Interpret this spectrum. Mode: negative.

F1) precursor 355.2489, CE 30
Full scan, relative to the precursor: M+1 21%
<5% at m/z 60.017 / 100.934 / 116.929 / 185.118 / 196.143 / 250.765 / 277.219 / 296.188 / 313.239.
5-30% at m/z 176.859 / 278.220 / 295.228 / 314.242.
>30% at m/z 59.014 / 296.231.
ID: Ion formula C20H35O5-; adduct and structure open. Some main peaks are unassigned, so the spectrum may be mixed. Elutes at 5.6 min.

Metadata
Sample origin: Lacticaseibacillus casei
Acquired on: Thermo Orbitrap Exploris 120
Preparation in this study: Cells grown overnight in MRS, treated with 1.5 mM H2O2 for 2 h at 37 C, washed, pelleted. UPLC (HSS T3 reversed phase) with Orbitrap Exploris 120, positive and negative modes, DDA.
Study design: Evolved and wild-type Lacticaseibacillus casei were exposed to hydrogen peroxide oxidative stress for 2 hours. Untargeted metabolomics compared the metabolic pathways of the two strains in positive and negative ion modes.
Time: 2 hours
Material: bacterial cells
Treatment: hydrogen peroxide oxidative stress
Method: negative ion mode, reversed phase
Dose: 1.5 mM
Genotype: wild type
Medium: MRS
Project: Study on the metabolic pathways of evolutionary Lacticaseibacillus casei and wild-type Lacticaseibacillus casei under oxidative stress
